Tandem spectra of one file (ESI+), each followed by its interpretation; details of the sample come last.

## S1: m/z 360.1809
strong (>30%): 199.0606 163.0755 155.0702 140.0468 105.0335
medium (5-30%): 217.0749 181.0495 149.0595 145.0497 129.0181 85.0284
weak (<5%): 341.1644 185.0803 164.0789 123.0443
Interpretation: Best ion formula, uncertain: C20H26NO5+. It comes off at 0.9 min.
Candidates for C20H22O5 [M+NH4]+, with the chance of each: Di(propylene glycol) dibenzoate, CC(COCC(C)OC(=O)c1ccccc1)OC(=O)c1ccccc1 31%; 2-(2-benzoyloxypropoxy)propyl benzoate, CC(COC(=O)c1ccccc1)OCC(C)OC(=O)c1ccccc1 10%; 3-(3-benzoyloxypropoxy)propyl benzoate, O=C(OCCCOCCCOC(=O)c1ccccc1)c1ccccc1 9%; 2-(1-benzoyloxypropan-2-yloxy)propyl benzoate, CC(COC(=O)c1ccccc1)OC(C)COC(=O)c1ccccc1 4%; other 46%
Peak formulas, by exact mass: 217.0749: C12H11NO3+•; 199.0606: C9H11O5+; 185.0803: C9H13O4+; 181.0495: C9H9O4+; 163.0755: C10H11O2+; 155.0702: C8H11O3+; 149.0595: C9H9O2+; 145.0497: C6H9O4+; 140.0468: C7H8O3+•; 129.0181: C5H5O4+; 123.0443: C7H7O2+; 105.0335: C7H5O+; 85.0284: C4H5O2+

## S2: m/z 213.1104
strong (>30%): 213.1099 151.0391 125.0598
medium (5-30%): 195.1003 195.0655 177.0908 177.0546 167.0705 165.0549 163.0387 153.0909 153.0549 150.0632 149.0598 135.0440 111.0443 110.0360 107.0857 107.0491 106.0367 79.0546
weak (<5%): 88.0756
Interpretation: Neutral losses: H2O to 195.1003. Fragments with one fitting formula: 107.0857 C8H11+, 88.0756 C4H10NO+. It comes off at 0.9 min.

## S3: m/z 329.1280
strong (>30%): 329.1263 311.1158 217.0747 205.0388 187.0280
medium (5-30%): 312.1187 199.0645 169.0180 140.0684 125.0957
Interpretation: Ranked ion formulas (unconfirmed): C13H21N4O4S+ (score 0.21, explains 88%). It comes off at 0.9 min.

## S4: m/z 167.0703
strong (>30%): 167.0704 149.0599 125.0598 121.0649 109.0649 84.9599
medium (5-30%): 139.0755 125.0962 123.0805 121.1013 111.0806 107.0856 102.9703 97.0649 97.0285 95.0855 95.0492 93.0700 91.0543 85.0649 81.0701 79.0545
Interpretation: Ion C9H11O3+, likely [M+H]+ of C9H10O3; structure open. It comes off at 1.0 min.
Candidates for C9H10O3 [M+H]+, with the chance of each: 3-phenyllactic acid, O=C(O)C(O)Cc1ccccc1 6%; 3-[5-(hydroxymethyl)furan-2-yl]-2-methylprop-2-enal, CC(C=O)=Cc1ccc(CO)o1 4%; other 90%
Peak formulas, by exact mass: 167.0704: precursor; 149.0599: C9H9O2+ loss of H2O; 139.0755: C8H11O2+ loss of CO; 125.0598: C7H9O2+ loss of C2H2O; 121.0649: C8H9O+ loss of CH2O2; 111.0806: C7H11O+ loss of C2O2; 109.0649: C7H9O+ loss of C2H2O2; 97.0649: C6H9O+ loss of C3H2O2; 97.0285: C5H5O2+ loss of C4H6O; 95.0855: C7H11+ loss of C2O3; 95.0492: C6H7O+ loss of C3H4O2; 93.0700: C7H9+ loss of C2H2O3; 91.0543: C7H7+ loss of C2H4O3; 85.0649: C5H9O+ loss of C4H2O2; 81.0701: C6H9+ loss of C3H2O3; 79.0545: C6H7+ loss of C3H4O3

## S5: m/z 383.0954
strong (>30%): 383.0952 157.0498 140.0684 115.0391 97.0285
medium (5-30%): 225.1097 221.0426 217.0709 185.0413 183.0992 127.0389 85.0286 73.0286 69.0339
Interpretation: Ion C15H20NaO10+, likely [M+Na]+ of C15H20O10; structure open. It comes off at 1.0 min.
Peak formulas, by exact mass: 383.0952: precursor; 221.0426: C9H10NaO5+; 217.0709: C9H13O6+; 185.0413: C6H10NaO5+; 183.0992: C8H16NaO3+; 157.0498: C7H9O4+; 127.0389: C6H7O3+; 115.0391: C5H7O3+; 97.0285: C5H5O2+; 85.0286: C4H5O2+; 73.0286: C3H5O2+; 69.0339: C4H5O+

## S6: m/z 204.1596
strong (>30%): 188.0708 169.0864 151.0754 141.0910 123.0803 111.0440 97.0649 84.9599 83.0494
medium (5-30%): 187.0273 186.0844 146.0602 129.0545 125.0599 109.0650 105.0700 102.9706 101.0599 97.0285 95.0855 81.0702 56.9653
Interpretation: Ion C10H22NO3+, likely [M+NH4]+ of C10H18O3; structure open. Much of the strong signal is not assigned to this ion. It comes off at 1.0 min.

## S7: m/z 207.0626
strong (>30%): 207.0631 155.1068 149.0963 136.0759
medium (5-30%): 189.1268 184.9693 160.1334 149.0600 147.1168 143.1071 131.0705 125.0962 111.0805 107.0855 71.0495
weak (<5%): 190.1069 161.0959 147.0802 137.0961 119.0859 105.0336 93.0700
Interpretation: Best ion formula, uncertain: C9H12NaO4+. It comes off at 1.0 min.

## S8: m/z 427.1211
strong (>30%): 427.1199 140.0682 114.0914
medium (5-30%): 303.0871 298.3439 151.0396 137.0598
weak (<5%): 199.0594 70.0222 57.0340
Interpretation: The ion is C17H24NaO11+. This ion alone may not settle the call. Much of the strong signal is not assigned to this ion. It comes off at 1.0 min.

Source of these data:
Sample origin: Homo sapiens
Acquired on: Q Exactive
Method: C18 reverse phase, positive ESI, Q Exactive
Material: oral cavity swab
Time: day 5
Extract: ethanol-water (9:1)
Keywords: SEED, untargeted metabolomics, fecal
